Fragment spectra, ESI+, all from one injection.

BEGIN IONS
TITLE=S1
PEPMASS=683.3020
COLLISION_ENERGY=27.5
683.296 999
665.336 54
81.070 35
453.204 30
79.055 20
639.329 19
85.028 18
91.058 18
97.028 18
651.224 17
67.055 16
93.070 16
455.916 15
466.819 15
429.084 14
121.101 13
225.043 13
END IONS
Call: Fragments with one fitting formula: 121.101 C9H13+, 97.028 C5H5O2+, 93.070 C7H9+, 85.028 C4H5O2+, 81.070 C6H9+, 79.055 C6H7+, 67.055 C5H7+. No formula scored well. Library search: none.

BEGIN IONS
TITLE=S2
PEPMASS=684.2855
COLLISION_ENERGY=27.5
331.154 999 C19H23O5+
137.060 913 C8H9O2+
151.075 753 C9H11O2+
457.186 599 C25H29O8+
189.091 503 C12H13O2+
313.143 502 C19H21O4+
439.175 485
343.154 437 C20H23O5+
85.029 348 C4H5O2+
127.039 346 C6H7O3+
253.122 328 C17H17O2+
285.112 318 C17H17O4+
475.195 318
163.060 287 C6H11O5+
287.128 263 C17H19O4+
161.060 255 C10H9O2+
99.044 241 C5H7O2+
163.075 225 C10H11O2+
END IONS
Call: Ion formula probably C32H46NO15+. Confidence 0.84.

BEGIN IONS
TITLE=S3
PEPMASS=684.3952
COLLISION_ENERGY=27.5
487.305 999 C29H43O6+
79.055 450 C6H7+
281.175 440 C16H25O4+
93.070 415 C7H9+
91.054 280 C7H7+
67.055 279 C5H7+
105.070 249 C8H9+
81.071 237 C6H9+
147.117 227 C11H15+
207.138 180 C13H19O2+
171.117 170 C13H15+
95.050 165 C6H7O+
95.086 157 C7H11+
119.086 154 C9H11+
129.070 114 C10H9+
83.050 108 C5H7O+
55.055 96 C4H7+
145.101 84 C11H13+
END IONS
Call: Likely formula C35H54O12 ([M+NH4]+, ion C35H58NO12+). Confidence 0.76.

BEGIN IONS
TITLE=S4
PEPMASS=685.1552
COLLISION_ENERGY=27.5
653.128 999 C35H25O13+ (CH4O lost)
313.070 943 C17H13O6+
271.060 857 C15H11O5+
295.060 754 C17H11O5+
137.023 727 C7H5O3+
249.054 725 C16H9O3+
123.044 600 C7H7O2+
139.039 565 C7H7O3+
323.055 500 C18H11O6+
455.076 481 C26H15O8+
135.044 471 C8H7O2+
221.060 403 C15H9O2+
267.065 394 C16H11O4+
111.044 393 C6H7O2+
427.080 370 C25H15O7+
169.065 350 C12H9O+
277.049 350 C17H9O4+
181.050 324 C9H9O4+
END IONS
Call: Likely formula C36H28O14 ([M+H]+, ion C36H29O14+). Confidence 0.84.

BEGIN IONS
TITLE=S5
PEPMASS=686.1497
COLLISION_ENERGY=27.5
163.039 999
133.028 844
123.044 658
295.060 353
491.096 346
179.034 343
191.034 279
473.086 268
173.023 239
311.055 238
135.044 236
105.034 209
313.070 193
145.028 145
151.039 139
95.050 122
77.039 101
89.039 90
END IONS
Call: Fragments with one fitting formula: 123.044 C7H7O2+, 95.050 C6H7O+, 89.039 C7H5+, 77.039 C6H5+. Candidate ion formulas, none certain: C35H28NO14+ (100% of fragment height). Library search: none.

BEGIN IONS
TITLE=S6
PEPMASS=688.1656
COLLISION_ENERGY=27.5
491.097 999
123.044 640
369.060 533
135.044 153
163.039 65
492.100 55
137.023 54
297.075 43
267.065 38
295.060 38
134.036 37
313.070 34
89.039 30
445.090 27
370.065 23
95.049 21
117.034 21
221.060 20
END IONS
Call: Candidate ion formulas, none certain: C35H30NO14+ (94% of fragment height). If C35H30NO14+: assigned ions: 491.097 C26H19O10+, 369.060 C19H13O8+, 163.039 C9H7O3+, 137.023 C7H5O3+, 135.044 C8H7O2+, 123.044 C7H7O2+. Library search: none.

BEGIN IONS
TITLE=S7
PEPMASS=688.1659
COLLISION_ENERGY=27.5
313.070 999 C17H13O6+
123.044 584 C7H7O2+
191.034 523 C10H7O4+
163.039 423 C9H7O3+
271.060 265 C15H11O5+
491.097 234 C26H19O10+
137.023 216 C7H5O3+
295.060 205 C17H11O5+
653.129 200 C35H25O13+ (H2O + NH3 lost)
267.064 159
133.029 158 C8H5O2+
135.044 146 C8H7O2+
223.075 144 C15H11O2+
169.065 135 C12H9O+
249.055 135 C16H9O3+
312.062 134 C17H12O6+•
251.070 125 C16H11O3+
221.060 113 C15H9O2+
END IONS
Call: Ion formula probably C35H30NO14+. Confidence 0.66.

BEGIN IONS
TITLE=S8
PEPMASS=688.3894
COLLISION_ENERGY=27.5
281.175 999 C16H25O4+
491.300 862 C28H43O7+
79.055 762 C6H7+
473.288 752
93.070 743 C7H9+
91.055 613 C7H7+
81.034 539 C5H5O+
67.055 530 C5H7+
81.070 491 C6H9+
105.070 452 C8H9+
147.117 384 C11H15+
95.050 382 C6H7O+
267.159 308 C15H23O4+
285.170 301 C15H25O5+
69.071 289 C5H9+
207.138 282 C13H19O2+
193.122 262 C12H17O2+
211.133 262 C12H19O3+
END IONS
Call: Likely formula C34H54O13 ([M+NH4]+, ion C34H58NO13+). Confidence 0.88.

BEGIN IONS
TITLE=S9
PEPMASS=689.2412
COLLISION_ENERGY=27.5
689.241 999 C32H42NaO15+ precursor
295.060 178 C17H11O5+
123.044 99 C7H7O2+
627.240 95 C31H40NaO12+ (CH2O3 lost)
286.118 54 C15H19NaO4+•
163.039 44 C9H7O3+
297.076 43 C17H13O5+
323.056 42 C18H11O6+
565.241 41 C30H38NaO9+
159.042 39 C8H8NaO2+
221.060 39 C15H9O2+
255.065 39 C15H11O4+
135.044 35 C8H7O2+
139.039 33 C7H7O3+
203.034 30 C11H7O4+
249.054 30
267.065 27 C16H11O4+
111.044 25 C6H7O2+
END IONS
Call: Ion formula probably C32H42NaO15+. Confidence 0.58.

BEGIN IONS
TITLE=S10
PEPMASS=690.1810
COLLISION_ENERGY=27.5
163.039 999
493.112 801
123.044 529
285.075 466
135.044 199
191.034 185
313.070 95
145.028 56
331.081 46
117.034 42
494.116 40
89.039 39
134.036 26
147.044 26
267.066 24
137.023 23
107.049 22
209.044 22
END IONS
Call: Fragments with one fitting formula: 123.044 C7H7O2+. Candidate ion formulas, none certain: C35H32NO14+ (96% of fragment height). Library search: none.

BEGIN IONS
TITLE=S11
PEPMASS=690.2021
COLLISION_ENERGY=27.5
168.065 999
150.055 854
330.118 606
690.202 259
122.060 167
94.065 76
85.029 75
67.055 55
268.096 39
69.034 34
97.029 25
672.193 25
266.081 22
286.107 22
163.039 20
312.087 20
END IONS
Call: Candidate ion formulas, none certain: C32H36NO16+ (88% of fragment height). If C32H36NO16+: assigned ions: 330.118 C14H20NO8+, 168.065 C8H10NO3+, 150.055 C8H8NO2+, 122.060 C7H8NO+, 94.065 C6H8N+, 85.029 C4H5O2+, 67.055 C5H7+. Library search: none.

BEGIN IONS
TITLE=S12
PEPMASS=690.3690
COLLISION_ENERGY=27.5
493.279 999 C27H41O8+
283.154 527 C15H23O5+
285.169 470 C15H25O5+
227.128 410 C12H19O4+
163.112 386 C11H15O+
81.034 328 C5H5O+
211.133 309 C12H19O3+
475.268 289
93.070 277 C7H9+
135.117 262 C10H15+
267.159 243 C15H23O4+
79.055 240 C6H7+
95.086 235 C7H11+
91.055 219 C7H7+
193.122 218 C12H17O2+
81.071 214 C6H9+
107.086 185 C8H11+
145.101 184 C11H13+
END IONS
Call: A weak lead: MGDG 24:5;O4, C33H52O14, [M+NH4]+. Confidence 0.52.

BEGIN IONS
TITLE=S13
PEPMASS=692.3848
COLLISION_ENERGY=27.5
211.133 999 C12H19O3+
285.169 867 C15H25O5+
81.034 800 C5H5O+
495.295 708 C27H43O8+
193.122 598 C12H17O2+
91.055 410 C7H7+
267.159 375 C15H23O4+
81.071 331 C6H9+
95.050 331 C6H7O+
79.055 323 C6H7+
85.029 320 C4H5O2+
83.086 304 C6H11+
105.070 273 C8H9+
67.055 265 C5H7+
477.284 265
119.086 264 C9H11+
459.275 225
83.050 219 C5H7O+
END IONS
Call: A weak lead: MGDG 24:4;O4, C33H54O14, [M+NH4]+. Confidence 0.56.

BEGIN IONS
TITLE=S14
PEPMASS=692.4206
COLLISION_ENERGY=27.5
463.305 999
81.071 814 C6H9+
67.055 578 C5H7+
437.289 417 C25H41O6+
93.070 392 C7H9+
495.333 320 C28H47O7+
79.055 239 C6H7+
107.086 238 C8H11+
269.174 212 C15H25O4+
149.132 201 C11H17+
91.055 196 C7H7+
71.050 166 C4H7O+
69.071 142 C5H9+
121.101 140 C9H13+
95.086 132 C7H11+
55.055 127 C4H7+
83.086 115 C6H11+
133.101 113 C10H13+
END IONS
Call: Ion formula probably C34H62NO13+. Confidence 0.63.

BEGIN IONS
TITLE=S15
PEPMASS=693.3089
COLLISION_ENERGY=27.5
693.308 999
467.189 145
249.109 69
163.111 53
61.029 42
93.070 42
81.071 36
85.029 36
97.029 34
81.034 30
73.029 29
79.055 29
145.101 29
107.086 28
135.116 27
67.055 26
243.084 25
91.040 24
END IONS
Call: Fragments with one fitting formula: 145.101 C11H13+, 107.086 C8H11+, 97.029 C5H5O2+, 93.070 C7H9+, 91.040 C3H7O3+, 85.029 C4H5O2+, 81.071 C6H9+, 79.055 C6H7+. No formula scored well. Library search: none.

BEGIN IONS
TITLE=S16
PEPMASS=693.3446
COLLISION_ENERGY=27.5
693.345 999 C34H54NaO13+ precursor
465.209 92 C22H34NaO9+
79.055 62 C6H7+
93.070 55 C7H9+
469.203 49
81.070 47 C6H9+
85.029 43 C4H5O2+
61.029 42 C2H5O2+
67.055 41 C5H7+
81.034 39 C5H5O+
97.029 36 C5H5O2+
91.055 33 C7H7+
73.029 32 C3H5O2+
105.070 31 C8H9+
69.034 25 C4H5O+
95.050 24 C6H7O+
147.117 24 C11H15+
91.040 22 C3H7O3+
END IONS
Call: Likely formula C34H54O13 ([M+Na]+, ion C34H54NaO13+). Confidence 0.81.

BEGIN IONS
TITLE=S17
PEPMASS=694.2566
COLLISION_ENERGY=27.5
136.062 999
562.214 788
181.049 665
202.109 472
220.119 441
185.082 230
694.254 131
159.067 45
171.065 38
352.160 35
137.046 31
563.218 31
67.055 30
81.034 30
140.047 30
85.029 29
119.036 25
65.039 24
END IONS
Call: Neutral losses: C5H8O4 to 562.214. Fragments with one fitting formula: 136.062 C5H6N5+. No formula scored well. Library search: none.

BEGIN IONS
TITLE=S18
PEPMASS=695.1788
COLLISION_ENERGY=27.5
365.084 999 C15H18NaO9+
353.084 502 C14H18NaO9+
185.042 228 C6H10NaO5+
203.032 33
259.042 28
393.239 22
143.931 21
404.108 21
END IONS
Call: Ion formula probably C29H36NaO18+. Likely class: Tannins. Confidence 0.86.

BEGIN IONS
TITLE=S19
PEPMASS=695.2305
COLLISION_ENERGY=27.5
651.241 999 C33H40NaO12+ (CO2 lost)
695.231 486 C34H40NaO14+ precursor
652.241 79
454.160 62
394.138 39
381.131 38
609.228 36
591.215 34
412.149 27
439.135 26
498.145 26
421.125 25
546.583 20
END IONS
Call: Likely formula C34H40O14 ([M+Na]+, ion C34H40NaO14+). Confidence 0.72.

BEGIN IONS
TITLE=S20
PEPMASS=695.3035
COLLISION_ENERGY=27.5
695.302 999 C36H48NaO12+ precursor
93.071 17 C7H9+
81.071 15 C6H9+
79.055 13 C6H7+
469.180 13
119.086 12 C9H11+
91.055 11 C7H7+
67.055 10 C5H7+
133.101 10 C10H13+
270.178 10
64.087 9
123.870 9
285.855 9
83.968 8
END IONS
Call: Ion formula probably C36H48NaO12+. Confidence 0.81.

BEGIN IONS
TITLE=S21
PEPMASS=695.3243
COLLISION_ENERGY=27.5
695.323 999 C33H52NaO14+ precursor
469.203 84
467.188 77 C21H32NaO10+
249.110 61 C12H18NaO4+
85.029 54 C4H5O2+
97.029 33 C5H5O2+
81.034 32 C5H5O+
61.029 31 C2H5O2+
73.029 26 C3H5O2+
93.070 26 C7H9+
163.112 26 C11H15O+
79.055 25 C6H7+
91.055 25 C7H7+
69.034 24 C4H5O+
81.070 23 C6H9+
227.128 22 C12H19O4+
95.086 21 C7H11+
91.040 20 C3H7O3+
END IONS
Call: Ion formula probably C33H52NaO14+. Confidence 0.56.

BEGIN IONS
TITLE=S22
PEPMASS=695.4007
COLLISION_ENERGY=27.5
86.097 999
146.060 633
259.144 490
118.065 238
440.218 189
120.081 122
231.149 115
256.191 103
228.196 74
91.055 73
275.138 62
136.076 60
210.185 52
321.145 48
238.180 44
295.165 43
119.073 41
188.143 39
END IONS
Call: Fragments with one fitting formula: 136.076 C8H10NO+, 120.081 C8H10N+, 118.065 C8H8N+, 91.055 C7H7+, 86.097 C5H12N+. No formula scored well. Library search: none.

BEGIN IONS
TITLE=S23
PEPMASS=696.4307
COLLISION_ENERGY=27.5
201.164 999 C15H21+
145.101 753 C11H13+
83.050 548 C5H7O+
159.117 342 C12H15+
105.070 253 C8H9+
131.086 211 C10H11+
117.070 186 C9H9+
119.086 167 C9H11+
183.102 159 C10H15O3+
55.055 157 C4H7+
161.132 138 C12H17+
107.086 126 C8H11+
91.054 111 C7H7+
93.070 107 C7H9+
219.175 93 C15H23O+
95.086 85 C7H11+
81.071 79 C6H9+
121.101 71 C9H13+
END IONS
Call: Ion formula probably C37H62NO11+. Confidence 0.60.

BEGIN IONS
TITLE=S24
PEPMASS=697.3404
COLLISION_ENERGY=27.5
697.339 999 C33H54NaO14+ precursor
469.204 130 C21H34NaO10+
85.029 52 C4H5O2+
81.034 45 C5H5O+
251.125 43 C12H20NaO4+
61.029 41 C2H5O2+
97.029 40 C5H5O2+
665.191 32
73.029 29 C3H5O2+
81.071 28 C6H9+
91.055 27 C7H7+
69.034 26 C4H5O+
95.049 26 C6H7O+
91.040 25 C3H7O3+
105.071 25 C8H9+
193.123 25 C12H17O2+
67.055 22 C5H7+
243.084 20 C9H16NaO6+
END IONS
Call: A weak lead: MGDG 24:4;O4, C33H54O14, [M+Na]+. Confidence 0.51.

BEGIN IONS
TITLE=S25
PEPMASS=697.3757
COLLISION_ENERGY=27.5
697.376 999 C34H58NaO13+ precursor
453.209 84 C21H34NaO9+
625.318 74 C30H50NaO12+ (C4H8O lost)
81.070 65 C6H9+
67.055 60 C5H7+
485.238 54
61.029 44 C2H5O2+
93.070 44 C7H9+
85.029 39 C4H5O2+
97.029 37 C5H5O2+
71.050 31 C4H7O+
91.039 28 C3H7O3+
69.034 27 C4H5O+
79.055 25 C6H7+
73.029 24 C3H5O2+
91.055 23 C7H7+
107.086 23 C8H11+
149.132 23 C11H17+
END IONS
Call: Ion formula probably C34H58NaO13+. Confidence 0.56.
